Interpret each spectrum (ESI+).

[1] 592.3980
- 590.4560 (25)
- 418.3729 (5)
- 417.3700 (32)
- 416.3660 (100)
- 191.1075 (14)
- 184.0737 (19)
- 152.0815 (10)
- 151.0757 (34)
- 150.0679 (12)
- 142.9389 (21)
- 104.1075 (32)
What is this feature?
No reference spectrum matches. No formula scored well. Mass differences fit C6H8O6 to 416.3660. Low-mass fragments fit 104.1075 C5H14NO+. Often a marker: 104.1075 (choline); isomers are possible. Elutes at 538 s.

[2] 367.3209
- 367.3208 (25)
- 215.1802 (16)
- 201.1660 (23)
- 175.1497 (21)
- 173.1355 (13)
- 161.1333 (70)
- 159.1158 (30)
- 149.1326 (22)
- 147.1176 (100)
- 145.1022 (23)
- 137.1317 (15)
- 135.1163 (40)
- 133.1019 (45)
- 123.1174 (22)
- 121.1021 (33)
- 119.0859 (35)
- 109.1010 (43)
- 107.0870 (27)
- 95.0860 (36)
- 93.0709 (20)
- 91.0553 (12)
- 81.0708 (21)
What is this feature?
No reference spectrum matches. Candidate ion formulas, none certain: C23H43O3+ 0.71. Under C23H43O3+: assigned ions: 175.1497 C13H19+, 161.1333 C12H17+, 149.1326 C11H17+, 147.1176 C11H15+, 145.1022 C11H13+, 133.1019 C10H13+, 123.1174 C9H15+, 121.1021 C9H13+, 119.0859 C9H11+, 109.1010 C8H13+, 95.0860 C7H11+, 93.0709 C7H9+, 91.0553 C7H7+, 81.0708 C6H9+. Elutes at 538 s.

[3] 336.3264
- 336.3286 (100) (precursor)
- 317.2893 (7)
- 280.2639 (21) (C18H34NO+ (loss of C4H8))
- 114.0016 (8)
- 112.0746 (5)
- 109.1021 (14) (C8H13+)
- 95.0865 (8) (C7H11+)
- 95.0509 (6)
- 81.0343 (5) (C5H5O+)
Annotation?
Likely the lipid FA 18:2 amide of isobutylamine (C22H41NO, [M+H]+). Elutes at 540 s.

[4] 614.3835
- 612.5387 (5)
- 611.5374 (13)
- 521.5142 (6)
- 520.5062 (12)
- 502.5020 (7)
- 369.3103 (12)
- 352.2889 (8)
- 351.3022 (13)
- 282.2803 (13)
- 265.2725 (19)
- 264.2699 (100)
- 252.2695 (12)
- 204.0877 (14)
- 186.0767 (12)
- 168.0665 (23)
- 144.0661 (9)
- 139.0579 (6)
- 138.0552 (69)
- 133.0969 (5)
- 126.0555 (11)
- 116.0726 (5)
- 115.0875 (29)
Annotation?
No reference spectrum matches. No formula scored well. Low-mass fragments fit 168.0665 C8H10NO3+, 144.0661 C6H10NO3+, 138.0552 C7H8NO2+, 133.0969 C5H13N2O2+, 126.0555 C6H8NO2+, 115.0875 C5H11N2O+. Elutes at 541 s.

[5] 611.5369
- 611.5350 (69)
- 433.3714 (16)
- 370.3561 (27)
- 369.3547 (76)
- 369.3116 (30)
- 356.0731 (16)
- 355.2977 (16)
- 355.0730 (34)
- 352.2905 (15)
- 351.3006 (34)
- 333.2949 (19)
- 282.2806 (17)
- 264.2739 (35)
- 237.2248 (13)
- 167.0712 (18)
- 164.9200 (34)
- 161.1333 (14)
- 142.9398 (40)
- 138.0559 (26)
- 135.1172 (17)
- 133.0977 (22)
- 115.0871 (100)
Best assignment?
Tentatively NAOrn 15:0/16:0, CCCCCCCCCCCCCCC(=O)OC(CCCCCCCC)CCCCCCC(=O)NC(CCCN)C(=O)O or a related isomer (C36H70N2O5, [M+H]+). Elutes at 543 s.

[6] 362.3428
- 362.3426 (100) (precursor)
- 360.3304 (5)
- 289.2534 (4) (C20H33O+ (loss of C4H11N))
- 168.1355 (5)
- 154.1231 (7) (C9H16NO+)
- 123.1169 (6) (C9H15+)
- 122.0994 (4)
- 110.0625 (5)
- 109.1028 (6)
- 107.0852 (7) (C8H11+)
- 98.0615 (9)
- 97.1011 (4) (C7H13+)
- 95.0864 (11) (C7H11+)
- 94.0744 (4)
- 81.0340 (9) (C5H5O+)
Identity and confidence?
Likely the lipid FA 20:3 amide of isobutylamine (C24H43NO, [M+H]+). Elutes at 544 s.

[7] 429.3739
- 289.2561 (6)
- 205.1231 (10) (C13H17O2+)
- 191.1092 (8)
- 177.0923 (12) (C11H13O2+)
- 166.0956 (13)
- 165.0911 (100) (C10H13O2+)
- 164.0839 (24) (C10H12O2+•)
- 163.1118 (7) (C11H15O+)
- 149.0961 (8) (C10H13O+)
- 137.0976 (5)
- 109.1015 (4) (C8H13+)
What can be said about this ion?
C29H49O2+; most likely C29H48O2 as [M+H]+. No structure assigned. Likely class: Prenol lipids. Elutes at 545 s.
Structure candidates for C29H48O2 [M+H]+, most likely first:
  C=C(C)CCCC(C)CCCC(C)CCCC1(C)CCc2c(C)c(O)c(C)c(C)c2O1 (0.30)
  C=C(C)C(CCC(C)CCCC(C)C)CCC1(C)CCc2c(C)c(O)c(C)c(C)c2O1 (0.03)
  not listed (0.67)

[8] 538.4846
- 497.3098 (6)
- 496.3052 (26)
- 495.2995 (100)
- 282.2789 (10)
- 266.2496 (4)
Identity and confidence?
Tentative composition C33H64NO4+. Much of the strong signal is not assigned to this ion. Elutes at 550 s.

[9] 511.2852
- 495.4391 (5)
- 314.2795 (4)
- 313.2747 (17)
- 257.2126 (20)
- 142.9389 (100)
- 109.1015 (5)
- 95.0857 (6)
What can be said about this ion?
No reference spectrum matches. No formula scored well. Low-mass fragments fit 109.1015 C8H13+, 95.0857 C7H11+. Elutes at 558 s.

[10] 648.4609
- 645.4726 (5)
- 632.6359 (5)
- 592.4937 (10)
- 509.4489 (7)
- 508.4456 (37)
- 507.4416 (100) (C32H59O4+)
- 493.4225 (5)
- 413.3403 (5)
- 395.3282 (15) (C21H48O4P+)
- 378.3042 (7)
- 377.3169 (15)
- 371.3311 (5)
- 352.2881 (4)
- 351.3001 (7)
- 237.2211 (6) (C16H29O+)
- 236.9493 (6)
- 213.9326 (6)
- 184.0742 (40) (C5H15NO4P+)
- 133.0975 (4)
- 115.0867 (33)
- 109.1015 (5) (C8H13+)
- 95.0856 (6) (C7H11+)
Identity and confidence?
Tentative composition C34H67NO8P+. This scan alone may not settle the call. Elutes at 565 s.

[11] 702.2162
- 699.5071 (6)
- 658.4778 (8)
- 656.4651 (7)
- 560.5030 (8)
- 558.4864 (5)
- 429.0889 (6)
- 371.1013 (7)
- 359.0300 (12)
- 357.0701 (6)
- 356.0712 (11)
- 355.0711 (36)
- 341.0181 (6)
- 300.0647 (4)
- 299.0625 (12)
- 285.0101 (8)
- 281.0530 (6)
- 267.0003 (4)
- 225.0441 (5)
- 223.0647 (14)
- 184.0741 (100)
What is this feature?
Likely siloxane background ion. Elutes at 566 s.

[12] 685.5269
- 685.5240 (10) (precursor)
- 546.4661 (15) (C35H62O4+•)
- 545.4592 (46)
- 541.5298 (11)
- 540.5325 (11)
- 530.4941 (14)
- 383.2817 (16) (C22H39O5+)
- 370.2685 (22)
- 369.2638 (100) (C21H37O5+)
- 327.2539 (17) (C19H35O4+)
- 300.2635 (11)
- 299.2590 (84) (C18H35O3+)
- 285.2448 (21)
- 207.2114 (12) (C15H27+)
- 183.0648 (10) (C9H11O4+)
- 137.1325 (16) (C10H17+)
- 127.0397 (18) (C6H7O3+)
- 123.1180 (12) (C9H15+)
- 111.1164 (10) (C8H15+)
- 109.1014 (14) (C8H13+)
- 109.0297 (18) (C6H5O2+)
- 95.0856 (20) (C7H11+)
Annotation?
Tentative composition C39H73O9+. Another ion of the same compound would help confirm this. Elutes at 578 s.

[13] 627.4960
- 607.6245 (15)
- 606.6183 (28)
- 413.3026 (17) (C22H41N2O5+)
- 399.2864 (31) (C21H39N2O5+)
- 395.2916 (22) (C22H39N2O4+)
- 381.2764 (41) (C21H37N2O4+)
- 326.2682 (16)
- 312.2549 (33) (C18H34NO3+)
- 308.2589 (47) (C19H34NO2+)
- 295.2469 (18)
- 294.2436 (84) (C18H32NO2+)
- 284.2953 (18) (C18H38NO+)
- 280.2646 (49) (C18H34NO+)
- 266.2491 (77) (C17H32NO+)
- 251.2375 (26) (C17H31O+)
- 238.2245 (14)
- 237.2220 (64) (C16H29O+)
- 233.2269 (17) (C17H29+)
- 219.2123 (21) (C16H27+)
- 163.0720 (27) (C5H11N2O4+)
- 145.0615 (100) (C5H9N2O3+)
- 106.0506 (48) (C3H8NO3+)
What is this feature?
C35H67N2O7+; most likely C35H66N2O7 as [M+H]+. No structure assigned. Likely class: Carboxylic acids and derivatives. Elutes at 582 s.
Structure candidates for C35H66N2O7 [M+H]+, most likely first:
  NAGlySer 14:0/16:0, CCCCCCCCCCCCCC(=O)OC(CCCCCCCC)CCCCCCC(=O)NCC(=O)NC(CO)C(=O)O (0.10)
  CC(C)CCCCCCCCCCC(=O)OC(CCCCCCCCCCC(C)C)CC(=O)NCC(=O)NC(CO)C(=O)O (in silico) (0.05)
  CCCCCCCCCCCCCCC(=O)OC(CCCCCCC)CCCCCCC(=O)NCC(=O)NC(CO)C(=O)O (0.04)
  CCCCCCCCCCCCCC(=O)OC(CCCCCCCCCCCCC)CC(=O)NCC(=O)NC(CO)C(=O)O (in silico) (0.04)
  not listed (0.77)

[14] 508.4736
- 280.2644 (14) (C18H34NO+)
- 263.2574 (21)
- 262.2539 (100) (C18H32N+)
- 250.2537 (11) (C17H32N+)
What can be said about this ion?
A weak lead: Cer 32:2;O2, C32H61NO3, [M+H]+. Elutes at 583 s.

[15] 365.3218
- 365.3219 (73) (precursor)
- 302.2477 (14)
- 237.1622 (12)
- 225.1659 (15)
- 211.1496 (36) (C16H19+)
- 198.1359 (12)
- 197.1332 (25) (C15H17+)
- 183.1163 (20)
- 171.1163 (24)
- 169.1011 (16) (C13H13+)
- 160.1206 (12)
- 159.1178 (48) (C12H15+)
- 158.1046 (18)
- 157.1012 (100) (C12H13+)
- 156.0920 (12)
- 155.0859 (20) (C12H11+)
- 145.1009 (23) (C11H13+)
- 143.0864 (40) (C11H11+)
- 141.0688 (13)
- 131.0854 (20) (C10H11+)
- 129.0712 (21) (C10H9+)
- 105.0699 (12) (C8H9+)
Identity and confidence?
Tentative composition C27H41+. Elutes at 584 s.
Structure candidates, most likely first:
  CC(C)C(C)C=CCC1CCC2C3=CC=C4CCCCC4(C)C3=CCC12C as [M+H]+ (0.09)
  CC(C)CCC1OC1(C)C1CCC2C3CC=C4CC(O)CCC4(C)C3CCC21C as [M+H-2H2O]+ (0.03)
  not listed (0.88)

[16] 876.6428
- 859.6368 (7)
- 858.6298 (12) (C47H88NO12+ (loss of H2O))
- 577.5214 (6) (C37H69O4+)
- 536.5350 (6)
- 535.5278 (24)
- 534.5255 (64) (C35H68NO2+)
- 517.5170 (5)
- 516.5143 (13) (C35H66NO+)
- 282.2808 (16) (C18H36NO+)
- 278.2864 (6) (C19H36N+)
- 265.2739 (18)
- 264.2698 (100) (C18H34N+)
- 252.2696 (9) (C17H34N+)
Annotation?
A weak lead: Hex2Cer 35:1;O2, C47H89NO13, [M+H]+. Elutes at 586 s.

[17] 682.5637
- 682.5580 (11) (precursor)
- 679.4895 (6)
- 540.5247 (4)
- 539.5222 (15)
- 538.5195 (41) (C34H68NO3+)
- 520.5089 (6) (C34H66NO2+)
- 502.5034 (7)
- 326.3099 (4)
- 282.2797 (11) (C18H36NO+)
- 265.2734 (18)
- 264.2695 (100) (C18H34N+)
- 252.2715 (12)
Annotation?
Likely the lipid HexCer 34:1;O2 (C40H77NO8, [M+H-H2O]+). Elutes at 591 s.

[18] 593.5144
- 576.5072 (10)
- 575.5041 (28) (C37H67O4+ (loss of H2O))
- 340.2939 (4)
- 339.2900 (17) (C21H39O3+)
- 338.2778 (12)
- 337.2753 (54) (C21H37O3+)
- 314.2781 (27)
- 313.2747 (100) (C19H37O3+)
- 311.2587 (14) (C19H35O3+)
- 263.2386 (11) (C18H31O+)
- 257.2473 (5) (C16H33O2+)
- 245.2268 (6) (C18H29+)
- 239.2373 (6) (C16H31O+)
- 137.1328 (5) (C10H17+)
- 135.1175 (4) (C10H15+)
- 123.1173 (6) (C9H15+)
- 121.1023 (5) (C9H13+)
- 109.1014 (10) (C8H13+)
- 95.0859 (8) (C7H11+)
- 81.0709 (5) (C6H9+)
What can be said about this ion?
Tentative composition C37H69O5+. Elutes at 597 s.

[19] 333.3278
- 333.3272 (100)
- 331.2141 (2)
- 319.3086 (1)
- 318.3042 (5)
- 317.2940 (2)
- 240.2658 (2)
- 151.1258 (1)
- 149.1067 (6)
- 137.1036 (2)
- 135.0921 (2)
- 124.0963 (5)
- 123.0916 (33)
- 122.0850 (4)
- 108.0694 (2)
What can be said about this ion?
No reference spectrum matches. Candidate ion formulas, none certain: C22H41N2+ 0.38. Low-mass fragments fit 135.0921 C8H11N2+, 123.0916 C7H11N2+. Elutes at 604 s.

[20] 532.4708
- 532.4693 (13) (precursor)
- 529.5151 (4)
- 529.4540 (5)
- 518.4997 (4)
- 280.2642 (20) (C18H34NO+)
- 264.2707 (7) (C18H34N+)
- 263.2552 (8)
- 262.2540 (100) (C18H32N+)
- 250.2532 (16) (C17H32N+)
Annotation?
A weak lead: Cer 32:1;O2, C32H63NO3, [M+Na]+. Another ion of the same compound would help confirm this. Elutes at 612 s.

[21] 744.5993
- 727.5900 (4)
- 726.5887 (9) (C42H80NO8+ (loss of H2O))
- 565.5367 (7)
- 564.5354 (16) (C36H70NO3+)
- 548.5407 (9) (C36H70NO2+)
- 547.5291 (14)
- 546.5250 (29) (C36H68NO2+)
- 534.5273 (8) (C35H68NO2+)
- 300.2905 (5) (C18H38NO2+)
- 282.2807 (14) (C18H36NO+)
- 265.2718 (19)
- 264.2698 (100) (C18H34N+)
- 253.2737 (4)
- 252.2701 (19) (C17H34N+)
- 236.2379 (10) (C16H30N+)
What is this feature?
A weak lead: HexCer 36:1;O3, C42H81NO9, [M+H]+. Elutes at 613 s.

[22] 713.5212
- 713.5189 (100) (precursor)
- 672.4871 (8)
- 671.4809 (41)
- 670.4799 (82) (C35H70NNaO7P+ (loss of C2H5N))
- 591.5102 (7)
- 590.5141 (31) (C35H69NNaO4+)
- 574.5093 (8)
- 573.5026 (35)
- 572.4996 (73)
- 571.4739 (42)
- 554.5582 (7)
- 536.5496 (11)
- 497.2747 (9)
- 447.2969 (16) (C20H45N2NaO5P+)
- 404.2542 (17) (C18H40NNaO5P+)
- 383.2803 (8)
- 337.2759 (14)
- 307.2830 (8)
- 306.2794 (22) (C20H36NO+)
- 285.2440 (8)
- 164.0077 (15)
- 120.9670 (7)
Best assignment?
A weak lead: PE-Cer 35:1;O3, C37H75N2O7P, [M+Na]+. Elutes at 616 s.

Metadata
Species: Homo sapiens
Acquired on: maXis
Treatment: before tooth brushing
Extract: methanol
Material: saliva
Time: time point 1
Dataset: SEED - Saliva Metabolomics
Repository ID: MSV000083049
